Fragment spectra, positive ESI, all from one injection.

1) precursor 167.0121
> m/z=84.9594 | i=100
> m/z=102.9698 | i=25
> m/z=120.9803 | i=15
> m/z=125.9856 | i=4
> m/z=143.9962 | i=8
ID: Likely inorganic or metal-containing ion. RT = 6.7 min

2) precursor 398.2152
> m/z=211.1113 | i=27 | label=C15H15O+ (C5H17NO6 lost)
> m/z=215.1066 | i=12 | label=C14H15O2+ (C6H17NO5 lost)
> m/z=225.0899 | i=29
> m/z=229.1214 | i=33
> m/z=239.1054 | i=41
> m/z=243.1367 | i=38
> m/z=257.1167 | i=41
> m/z=267.1002 | i=35 | label=C17H15O3+ (C3H17NO4 lost)
> m/z=271.1317 | i=100 | label=C17H19O3+ (C3H13NO4 lost)
> m/z=285.1109 | i=26 | label=C17H17O4+ (C3H15NO3 lost)
> m/z=285.1457 | i=13
> m/z=299.1266 | i=96 | label=C18H19O4+ (C2H13NO3 lost)
> m/z=303.1567 | i=39 | label=C18H23O4+ (C2H9NO3 lost)
> m/z=317.1380 | i=25 | label=C18H21O5+ (C2H11NO2 lost)
> m/z=317.1720 | i=21
> m/z=331.1517 | i=70 | label=C19H23O5+ (CH9NO2 lost)
> m/z=335.1833 | i=27 | label=C19H27O5+ (CH5NO2 lost)
> m/z=345.1690 | i=24 | label=C20H25O5+ (2 H2O + NH3 lost)
> m/z=349.1626 | i=22 | label=C19H25O6+ (CH7NO lost)
> m/z=363.1411 | i=22
> m/z=363.1787 | i=60 | label=C20H27O6+ (H2O + NH3 lost)
> m/z=381.1915 | i=14
ID: Ion C20H32NO7+, likely [M+NH4]+ of C20H28O7; structure open. RT = 7.2 min

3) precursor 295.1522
> m/z=119.0849 | i=20 | label=C9H11+ (C7H12O5 lost)
> m/z=121.1007 | i=12 | label=C9H13+ (C7H10O5 lost)
> m/z=133.1008 | i=15 | label=C10H13+ (C6H10O5 lost)
> m/z=147.1165 | i=33 | label=C11H15+ (C5H8O5 lost)
> m/z=161.0950 | i=13 | label=C11H13O+ (C5H10O4 lost)
> m/z=161.1315 | i=14 | label=C12H17+ (C4H6O5 lost)
> m/z=171.1159 | i=18 | label=C13H15+ (C3H8O5 lost)
> m/z=174.1270 | i=100
> m/z=175.0743 | i=14 | label=C11H11O2+ (C5H12O3 lost)
> m/z=189.1265 | i=25 | label=C13H17O+ (C3H6O4 lost)
> m/z=193.0847 | i=22 | label=C11H13O3+ (C5H10O2 lost)
> m/z=203.1057 | i=19 | label=C13H15O2+ (C3H8O3 lost)
> m/z=217.1212 | i=32 | label=C14H17O2+ (C2H6O3 lost)
> m/z=221.0804 | i=15 | label=C12H13O4+ (C4H10O lost)
> m/z=221.1166 | i=14 | label=C13H17O3+ (C3H6O2 lost)
> m/z=231.1367 | i=12 | label=C15H19O2+ (CH2O2 + H2O lost)
> m/z=235.1317 | i=20 | label=C14H19O3+ (C2H4O2 lost)
> m/z=245.1158 | i=15 | label=C15H17O3+ (CH6O2 lost)
> m/z=249.1469 | i=20 | label=C15H21O3+ (CH2O2 lost)
> m/z=263.1258 | i=21 | label=C15H19O4+ (CH4O lost)
> m/z=277.1420 | i=27 | label=C16H21O4+ (H2O lost)
> m/z=295.1509 | i=29 | label=C16H23O5+ precursor
ID: Ion C16H23O5+, likely [M+H]+ of C16H22O5; structure open. A better scan would help confirm this. RT = 7.2 min

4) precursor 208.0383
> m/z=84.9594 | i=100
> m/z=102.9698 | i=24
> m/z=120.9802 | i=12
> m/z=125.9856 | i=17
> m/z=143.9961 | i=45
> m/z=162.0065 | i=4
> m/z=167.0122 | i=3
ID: Probably not a sample metabolite as such: calcium adduct ion, CaC7H10N3O2+. RT = 7.0 min

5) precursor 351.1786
> m/z=123.0800 | i=13 | label=C8H11O+
> m/z=157.1008 | i=14 | label=C12H13+ (C7H14O6 lost)
> m/z=171.1164 | i=13 | label=C13H15+ (C6H12O6 lost)
> m/z=187.1111 | i=15 | label=C13H15O+ (C6H12O5 lost)
> m/z=203.1056 | i=14 | label=C13H15O2+ (C6H12O4 lost)
> m/z=213.0891 | i=13
> m/z=217.0868 | i=14
> m/z=245.1169 | i=13 | label=C15H17O3+ (C4H10O3 lost)
> m/z=255.1364 | i=27 | label=C17H19O2+ (C2H8O4 lost)
> m/z=259.1317 | i=23 | label=C16H19O3+ (C3H8O3 lost)
> m/z=273.1111 | i=27 | label=C16H17O4+ (C3H10O2 lost)
> m/z=273.1472 | i=46 | label=C17H21O3+ (C2H6O3 lost)
> m/z=287.1624 | i=28 | label=C18H23O3+ (CH2O2 + H2O lost)
> m/z=291.1203 | i=14 | label=C16H19O5+ (C3H8O lost)
> m/z=291.1523 | i=47
> m/z=305.1739 | i=27 | label=C18H25O4+ (CH2O2 lost)
> m/z=315.1572 | i=29 | label=C19H23O4+ (2 H2O lost)
> m/z=319.1463 | i=38
> m/z=333.1335 | i=20
> m/z=333.1675 | i=45 | label=C19H25O5+ (H2O lost)
> m/z=333.2044 | i=15
> m/z=351.1792 | i=100 | label=C19H27O6+ precursor
ID: Ion C19H27O6+, likely [M+H]+ of C19H26O6; structure open. RT = 6.6 min

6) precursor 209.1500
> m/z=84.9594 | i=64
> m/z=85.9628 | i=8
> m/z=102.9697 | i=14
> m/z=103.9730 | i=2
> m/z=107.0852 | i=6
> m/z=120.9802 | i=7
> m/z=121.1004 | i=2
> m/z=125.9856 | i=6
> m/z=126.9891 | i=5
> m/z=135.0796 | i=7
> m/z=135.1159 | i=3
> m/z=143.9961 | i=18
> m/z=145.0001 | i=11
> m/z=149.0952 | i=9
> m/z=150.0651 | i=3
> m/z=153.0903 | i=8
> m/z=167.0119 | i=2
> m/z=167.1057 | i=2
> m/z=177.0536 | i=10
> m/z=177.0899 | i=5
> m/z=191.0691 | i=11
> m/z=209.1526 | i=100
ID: Small ions: 149.0952 C10H13O+, 135.0796 C9H11O+. RT = 7.1 min

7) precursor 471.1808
> m/z=82.8724 | i=3
> m/z=83.0495 | i=3 | label=C5H7O+
> m/z=105.0691 | i=5 | label=C8H9+
> m/z=107.0850 | i=4 | label=C8H11+
> m/z=141.8201 | i=4
> m/z=169.0848 | i=4 | label=C9H13O3+
> m/z=195.0616 | i=29 | label=C8H12NaO4+
> m/z=205.0833 | i=4 | label=C10H14NaO3+
> m/z=209.8790 | i=4
> m/z=213.0723 | i=10 | label=C8H14NaO5+
> m/z=281.0984 | i=43 | label=C12H18NaO6+ (C8H14O5 lost)
> m/z=299.1085 | i=33 | label=C12H20NaO7+ (C8H12O4 lost)
> m/z=349.8532 | i=4
> m/z=360.0390 | i=4
> m/z=367.1342 | i=19 | label=C16H24NaO8+ (C4H8O3 lost)
> m/z=385.1456 | i=15 | label=C16H26NaO9+ (C4H6O2 lost)
> m/z=471.1812 | i=100 | label=C20H32NaO11+ precursor
ID: [M+Na]+ of C20H32O11, probably CC(O)CC(=O)OC(C)CC(=O)OC(C)CC(=O)OC(C)CC(=O)OC(C)CC(=O)O. RT = 7.2 min.
Structure candidates for C20H32O11 [M+Na]+, most likely first: CC(O)CC(=O)OC(C)CC(=O)OC(C)CC(=O)OC(C)CC(=O)OC(C)CC(=O)O, p=0.77 | other, p=0.23

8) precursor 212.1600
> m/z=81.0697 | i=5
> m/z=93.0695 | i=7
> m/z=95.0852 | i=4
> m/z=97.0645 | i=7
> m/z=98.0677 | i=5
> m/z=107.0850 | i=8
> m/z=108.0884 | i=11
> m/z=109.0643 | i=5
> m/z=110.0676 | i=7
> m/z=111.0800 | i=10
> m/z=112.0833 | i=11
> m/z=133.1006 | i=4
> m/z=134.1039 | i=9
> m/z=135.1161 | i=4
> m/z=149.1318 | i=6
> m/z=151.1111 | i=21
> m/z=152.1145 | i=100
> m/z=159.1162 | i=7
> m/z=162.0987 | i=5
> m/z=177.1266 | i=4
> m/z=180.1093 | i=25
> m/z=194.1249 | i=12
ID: No confident match or formula. RT = 6.6 min

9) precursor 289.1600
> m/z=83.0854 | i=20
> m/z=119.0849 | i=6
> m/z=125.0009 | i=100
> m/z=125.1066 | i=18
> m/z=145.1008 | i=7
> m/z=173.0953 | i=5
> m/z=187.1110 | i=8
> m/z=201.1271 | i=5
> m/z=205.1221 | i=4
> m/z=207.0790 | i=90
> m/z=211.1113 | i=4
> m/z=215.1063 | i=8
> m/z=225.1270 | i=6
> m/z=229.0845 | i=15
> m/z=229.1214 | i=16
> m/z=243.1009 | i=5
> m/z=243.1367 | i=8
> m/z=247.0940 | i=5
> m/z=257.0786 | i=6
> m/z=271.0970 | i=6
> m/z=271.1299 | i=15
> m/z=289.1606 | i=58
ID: Small ions: 145.1008 C11H13+, 119.0849 C9H11+, 83.0854 C6H11+. RT = 7.1 min

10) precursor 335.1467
> m/z=159.1161 | i=8 | label=C12H15+ (C6H8O6 lost)
> m/z=173.0950 | i=18 | label=C12H13O+ (C6H10O5 lost)
> m/z=175.1103 | i=8 | label=C12H15O+ (C6H8O5 lost)
> m/z=187.0741 | i=8 | label=C12H11O2+ (C6H12O4 lost)
> m/z=201.0901 | i=14 | label=C13H13O2+ (C5H10O4 lost)
> m/z=211.1105 | i=14 | label=C15H15O+ (C3H8O5 lost)
> m/z=213.1262 | i=8 | label=C15H17O+ (C3H6O5 lost)
> m/z=215.1053 | i=16 | label=C14H15O2+ (C4H8O4 lost)
> m/z=229.1214 | i=18 | label=C15H17O2+ (C3H6O4 lost)
> m/z=243.0634 | i=15
> m/z=243.1007 | i=14 | label=C15H15O3+ (C3H8O3 lost)
> m/z=243.1374 | i=8 | label=C16H19O2+ (C2H4O4 lost)
> m/z=257.1161 | i=19 | label=C16H17O3+ (C2H6O3 lost)
> m/z=271.1314 | i=17 | label=C17H19O3+ (CH2O2 + H2O lost)
> m/z=275.1255 | i=20 | label=C16H19O4+ (C2H4O2 lost)
> m/z=289.1409 | i=21
> m/z=303.0856 | i=8
> m/z=303.1205 | i=17 | label=C17H19O5+ (CH4O lost)
> m/z=317.1004 | i=16
> m/z=317.1384 | i=27
> m/z=317.1734 | i=26
> m/z=335.1457 | i=100 | label=C18H23O6+ precursor
ID: Ion formula C18H23O6+; adduct and structure open. RT = 6.5 min

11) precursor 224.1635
> m/z=79.0540 | i=10 | label=C6H7+ (C7H15NO2 lost)
> m/z=81.0333 | i=57 | label=C5H5O+ (C8H17NO lost)
> m/z=81.0696 | i=10 | label=C6H9+ (C7H13NO2 lost)
> m/z=90.9473 | i=8
> m/z=91.0539 | i=7 | label=C7H7+ (C6H15NO2 lost)
> m/z=93.0696 | i=10 | label=C7H9+ (C6H13NO2 lost)
> m/z=95.0487 | i=11 | label=C6H7O+ (C7H15NO lost)
> m/z=105.0695 | i=11 | label=C8H9+ (C5H13NO2 lost)
> m/z=113.9632 | i=37
> m/z=119.0849 | i=13 | label=C9H11+ (C4H11NO2 lost)
> m/z=121.0641 | i=16 | label=C8H9O+ (C5H13NO lost)
> m/z=129.0691 | i=8 | label=C10H9+ (C3H13NO2 lost)
> m/z=131.9735 | i=13
> m/z=133.1006 | i=9 | label=C10H13+ (C3H9NO2 lost)
> m/z=141.9580 | i=43
> m/z=143.0849 | i=7 | label=C11H11+ (C2H11NO2 lost)
> m/z=145.1009 | i=10 | label=C11H13+ (C2H9NO2 lost)
> m/z=159.9686 | i=41
> m/z=161.1321 | i=12 | label=C12H17+ (CH5NO2 lost)
> m/z=171.1160 | i=26 | label=C13H15+ (2 H2O + NH3 lost)
> m/z=189.1262 | i=11 | label=C13H17O+ (H2O + NH3 lost)
> m/z=207.1372 | i=100 | label=C13H19O2+ (NH3 lost)
ID: Ion formula probably C13H22NO2+. RT = 6.8 min

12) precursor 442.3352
> m/z=99.0799 | i=5 | label=C6H11O+
> m/z=101.0958 | i=2
> m/z=115.0748 | i=9 | label=C6H11O2+
> m/z=117.0905 | i=100 | label=C6H13O2+
> m/z=175.1321 | i=41 | label=C9H19O3+
> m/z=233.1730 | i=12 | label=C12H25O4+
> m/z=251.1836 | i=8 | label=C12H27O5+ (C9H21NO3 lost)
> m/z=319.1507 | i=6
> m/z=425.3085 | i=14 | label=C21H45O8+ (NH3 lost)
ID: [M+NH4]+ of C21H44O8, probably PPG (7), CC(O)COC(C)COC(C)COC(C)COC(C)COC(C)COC(C)CO. Likely class: Organooxygen compounds. RT = 7.0 min.
Structure candidates for C21H44O8 [M+NH4]+, most likely first: PPG (7), CC(O)COC(C)COC(C)COC(C)COC(C)COC(C)COC(C)CO, p=0.76 | CC(O)COCC(C)OCC(C)OCC(C)OCC(C)OCC(C)OCC(C)O, p=0.04 | other, p=0.20

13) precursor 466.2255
> m/z=86.9434 | i=3
> m/z=87.0439 | i=51 | label=C4H7O2+
> m/z=99.0439 | i=3
> m/z=105.0544 | i=6 | label=C4H9O3+
> m/z=122.1200 | i=3
> m/z=123.0801 | i=4
> m/z=133.1008 | i=5 | label=C10H13+
> m/z=155.0696 | i=100 | label=C8H11O3+
> m/z=159.0323 | i=4
> m/z=173.0804 | i=35 | label=C8H13O4+
> m/z=191.0691 | i=4 | label=C11H11O3+
> m/z=191.0903 | i=8 | label=C8H15O5+
> m/z=245.1370 | i=7 | label=C12H21O5+
> m/z=259.1157 | i=43 | label=C12H19O6+
> m/z=277.1259 | i=13 | label=C12H21O7+ (C8H15NO4 lost)
> m/z=311.1242 | i=5
> m/z=315.1205 | i=3
> m/z=363.1609 | i=7
> m/z=371.1858 | i=5
> m/z=431.2035 | i=6
ID: [M+NH4]+ of C20H32O11, probably CC(O)CC(=O)OC(C)CC(=O)OC(C)CC(=O)OC(C)CC(=O)OC(C)CC(=O)O. Likely class: Carboxylic acids and derivatives. RT = 7.2 min.
Structure candidates for C20H32O11 [M+NH4]+, most likely first: CC(O)CC(=O)OC(C)CC(=O)OC(C)CC(=O)OC(C)CC(=O)OC(C)CC(=O)O, p=0.72 | other, p=0.28

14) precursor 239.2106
> m/z=75.0552 | i=11 | label=C2H7N2O+ (C12H20 lost)
> m/z=83.0854 | i=1 | label=C6H11+ (C8H16N2O lost)
> m/z=95.0851 | i=1 | label=C7H11+ (C7H16N2O lost)
> m/z=105.0693 | i=1 | label=C8H9+ (C6H18N2O lost)
> m/z=107.0852 | i=1 | label=C8H11+ (C6H16N2O lost)
> m/z=119.0850 | i=2 | label=C9H11+ (C5H16N2O lost)
> m/z=121.1003 | i=1 | label=C9H13+ (C5H14N2O lost)
> m/z=123.0797 | i=1 | label=C8H11O+ (C6H16N2 lost)
> m/z=133.1007 | i=2
> m/z=147.1161 | i=1
> m/z=151.0737 | i=1
> m/z=157.1330 | i=16 | label=C8H17N2O+ (C6H10 lost)
> m/z=161.0951 | i=1
> m/z=165.0903 | i=1
> m/z=175.1108 | i=2
> m/z=179.0692 | i=1
> m/z=179.1058 | i=2
> m/z=193.1216 | i=4
> m/z=207.1002 | i=1
> m/z=221.1161 | i=5
> m/z=221.1523 | i=1
> m/z=239.2107 | i=100 | label=C14H27N2O+ precursor
ID: Ion formula probably C14H27N2O+. A better scan would help confirm this. RT = 7.1 min

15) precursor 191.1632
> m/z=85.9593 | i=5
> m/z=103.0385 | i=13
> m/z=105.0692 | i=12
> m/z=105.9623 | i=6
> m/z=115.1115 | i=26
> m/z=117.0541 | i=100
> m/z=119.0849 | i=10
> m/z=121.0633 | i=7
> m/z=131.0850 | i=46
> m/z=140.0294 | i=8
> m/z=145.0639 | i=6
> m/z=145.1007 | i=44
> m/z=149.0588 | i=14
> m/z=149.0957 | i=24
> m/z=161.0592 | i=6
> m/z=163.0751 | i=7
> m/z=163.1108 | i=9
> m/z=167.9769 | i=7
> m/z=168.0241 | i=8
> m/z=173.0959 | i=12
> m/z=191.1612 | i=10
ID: Ion formula probably C10H23O3+. Much of the strong signal is not assigned to this ion. RT = 6.8 min

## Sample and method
Source given for the study: environmental samples
Mass spectrometer: Q Exactive
Study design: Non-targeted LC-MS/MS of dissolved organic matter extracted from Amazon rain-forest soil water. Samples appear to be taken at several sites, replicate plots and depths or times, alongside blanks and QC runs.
Setting: Amazon rain-forest soil
Material: soil dissolved organic matter
Method: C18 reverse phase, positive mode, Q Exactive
Extract: solid phase extraction (PPL), methanol
Title: Soil DOM
